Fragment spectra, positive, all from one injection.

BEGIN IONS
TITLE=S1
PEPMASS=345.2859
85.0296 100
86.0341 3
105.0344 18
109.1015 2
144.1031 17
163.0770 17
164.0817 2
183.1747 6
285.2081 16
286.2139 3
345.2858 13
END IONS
Ranked ion formulas (unconfirmed): C17H37N4O3+ (score 0.09, explains 94%). By mass alone: 85.0296 C4H5O2+. Retention 5.7 min.

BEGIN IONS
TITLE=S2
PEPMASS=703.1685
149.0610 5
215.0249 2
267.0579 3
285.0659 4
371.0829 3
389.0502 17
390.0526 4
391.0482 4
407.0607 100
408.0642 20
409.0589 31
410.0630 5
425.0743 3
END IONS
Ranked ion formulas (unconfirmed): C28H35N2O17S+ (score 0.20, explains 100%). Retention 6.0 min.

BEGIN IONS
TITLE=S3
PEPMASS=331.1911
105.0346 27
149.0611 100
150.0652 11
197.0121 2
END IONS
Tentatively 2-(2-heptoxyethoxy)ethyl benzoate, CCCCCCCOCCOCCOC(=O)c1ccccc1 (C18H28O4, [M+Na]+). Retention 6.5 min.
Structure candidates for C18H28O4 [M+Na]+, most likely first: 0.58 2-(2-heptoxyethoxy)ethyl benzoate, CCCCCCCOCCOCCOC(=O)c1ccccc1; 0.42 none of these
Assigned peaks: m/z 105.0346 C7H5O+; m/z 149.0611 C9H9O2+

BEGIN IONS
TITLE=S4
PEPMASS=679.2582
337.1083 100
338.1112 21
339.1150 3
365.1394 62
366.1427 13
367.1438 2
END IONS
Ranked ion formulas (unconfirmed): C40H39O10+ (score 0.17, explains 100%). Retention 6.6 min.

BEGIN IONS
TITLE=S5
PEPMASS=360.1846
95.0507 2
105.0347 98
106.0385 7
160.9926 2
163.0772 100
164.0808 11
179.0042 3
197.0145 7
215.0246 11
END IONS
Tentatively Di(propylene glycol) dibenzoate, CC(COCC(C)OC(=O)c1ccccc1)OC(=O)c1ccccc1 (C20H22O5, [M+NH4]+). Retention 6.7 min.
Structure candidates for C20H22O5 [M+NH4]+, most likely first: 0.62 Di(propylene glycol) dibenzoate, CC(COCC(C)OC(=O)c1ccccc1)OC(=O)c1ccccc1; 0.14 2-(2-benzoyloxypropoxy)propyl benzoate, CC(COC(=O)c1ccccc1)OCC(C)OC(=O)c1ccccc1; 0.06 2-(1-benzoyloxypropan-2-yloxy)propyl benzoate, CC(COC(=O)c1ccccc1)OC(C)COC(=O)c1ccccc1; 0.04 3-(3-benzoyloxypropoxy)propyl benzoate, O=C(OCCCOCCCOC(=O)c1ccccc1)c1ccccc1; 0.14 none of these
Assigned peaks: m/z 105.0347 C7H5O+; m/z 163.0772 C10H11O2+

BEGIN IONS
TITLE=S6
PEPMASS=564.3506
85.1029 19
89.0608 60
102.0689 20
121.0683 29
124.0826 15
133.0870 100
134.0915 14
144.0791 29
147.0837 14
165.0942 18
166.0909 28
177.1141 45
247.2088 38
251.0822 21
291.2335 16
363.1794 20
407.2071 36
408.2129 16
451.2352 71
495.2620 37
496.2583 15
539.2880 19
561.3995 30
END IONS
By mass alone: 89.0608 C4H9O2+, 85.1029 C6H13+. Retention 6.9 min.

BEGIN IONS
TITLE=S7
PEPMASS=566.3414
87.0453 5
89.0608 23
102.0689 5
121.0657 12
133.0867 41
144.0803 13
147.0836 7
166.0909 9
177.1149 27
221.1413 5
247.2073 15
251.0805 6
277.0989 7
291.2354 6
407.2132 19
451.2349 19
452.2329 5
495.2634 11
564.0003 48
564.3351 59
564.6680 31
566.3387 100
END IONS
By mass alone: 89.0608 C4H9O2+, 87.0453 C4H7O2+. Retention 6.9 min.

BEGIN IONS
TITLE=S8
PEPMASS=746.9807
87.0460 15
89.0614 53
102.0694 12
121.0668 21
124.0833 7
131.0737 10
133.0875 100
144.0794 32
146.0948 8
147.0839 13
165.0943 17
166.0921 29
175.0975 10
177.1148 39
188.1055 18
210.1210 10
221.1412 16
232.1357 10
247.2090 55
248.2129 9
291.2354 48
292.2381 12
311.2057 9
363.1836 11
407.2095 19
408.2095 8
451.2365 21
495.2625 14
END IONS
By mass alone: 89.0614 C4H9O2+, 87.0460 C4H7O2+. Retention 6.9 min.

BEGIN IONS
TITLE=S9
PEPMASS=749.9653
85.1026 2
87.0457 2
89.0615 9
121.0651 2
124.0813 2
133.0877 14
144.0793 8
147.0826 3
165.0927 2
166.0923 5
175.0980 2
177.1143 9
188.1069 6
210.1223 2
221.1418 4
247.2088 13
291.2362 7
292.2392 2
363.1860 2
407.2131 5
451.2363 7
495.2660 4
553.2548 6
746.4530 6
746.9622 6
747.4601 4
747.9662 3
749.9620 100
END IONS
By mass alone: 89.0615 C4H9O2+, 87.0457 C4H7O2+, 85.1026 C6H13+. Retention 7.0 min.

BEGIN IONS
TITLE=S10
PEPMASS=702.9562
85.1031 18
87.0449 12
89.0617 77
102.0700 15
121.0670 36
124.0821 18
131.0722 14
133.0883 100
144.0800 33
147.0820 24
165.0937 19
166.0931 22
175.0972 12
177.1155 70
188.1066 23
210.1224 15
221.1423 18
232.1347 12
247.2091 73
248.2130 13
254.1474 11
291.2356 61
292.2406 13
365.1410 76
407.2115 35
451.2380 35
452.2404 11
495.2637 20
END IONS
By mass alone: 87.0449 C4H7O2+, 85.1031 C6H13+. Retention 7.0 min.

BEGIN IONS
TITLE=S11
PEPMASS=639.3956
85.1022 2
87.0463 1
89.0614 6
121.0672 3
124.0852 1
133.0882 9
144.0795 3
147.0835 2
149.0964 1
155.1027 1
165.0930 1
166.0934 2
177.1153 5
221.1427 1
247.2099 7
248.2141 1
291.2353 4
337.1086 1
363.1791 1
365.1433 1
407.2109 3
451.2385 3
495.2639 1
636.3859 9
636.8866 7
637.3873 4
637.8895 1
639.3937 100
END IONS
By mass alone: 89.0614 C4H9O2+, 85.1022 C6H13+. Retention 7.0 min.

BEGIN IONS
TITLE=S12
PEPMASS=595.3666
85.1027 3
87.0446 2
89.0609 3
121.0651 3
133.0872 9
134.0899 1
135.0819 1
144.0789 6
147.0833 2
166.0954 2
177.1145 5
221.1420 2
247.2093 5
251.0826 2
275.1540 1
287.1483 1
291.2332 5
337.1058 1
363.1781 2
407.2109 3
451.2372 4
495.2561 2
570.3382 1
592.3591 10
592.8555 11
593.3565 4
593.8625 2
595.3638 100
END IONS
By mass alone: 89.0609 C4H9O2+, 87.0446 C4H7O2+, 85.1027 C6H13+. Retention 7.0 min.

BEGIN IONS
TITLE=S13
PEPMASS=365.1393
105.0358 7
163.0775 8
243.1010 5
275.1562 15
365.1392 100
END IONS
Best ion formula, uncertain: C20H22NaO5+. This scan alone may not settle the call. Retention 7.0 min.

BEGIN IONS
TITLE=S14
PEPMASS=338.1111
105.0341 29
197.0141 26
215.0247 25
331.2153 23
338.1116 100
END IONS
Best ion formula, uncertain: C18H18NaO5+. What was isolated is the M+1 isotope of that ion. Retention 7.1 min.

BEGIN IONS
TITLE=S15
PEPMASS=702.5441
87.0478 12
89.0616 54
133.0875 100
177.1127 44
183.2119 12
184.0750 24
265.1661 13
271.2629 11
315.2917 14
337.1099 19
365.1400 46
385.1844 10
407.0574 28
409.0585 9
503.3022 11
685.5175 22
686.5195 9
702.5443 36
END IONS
Best ion formula, uncertain: C35H76NO12+. Retention 7.3 min.
Assigned peaks: m/z 89.0616 C4H9O2+; m/z 133.0875 C6H13O3+; m/z 177.1127 C8H17O4+; m/z 183.2119 C13H27+; m/z 184.0750 C12H10NO+; m/z 265.1661 C12H25O6+; m/z 271.2629 C17H35O2+; m/z 315.2917 C19H39O3+; m/z 685.5175 C35H73O12+ (NH3 lost); m/z 702.5443 precursor

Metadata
Source: Homo sapiens
Acquired on: maXis
Preparation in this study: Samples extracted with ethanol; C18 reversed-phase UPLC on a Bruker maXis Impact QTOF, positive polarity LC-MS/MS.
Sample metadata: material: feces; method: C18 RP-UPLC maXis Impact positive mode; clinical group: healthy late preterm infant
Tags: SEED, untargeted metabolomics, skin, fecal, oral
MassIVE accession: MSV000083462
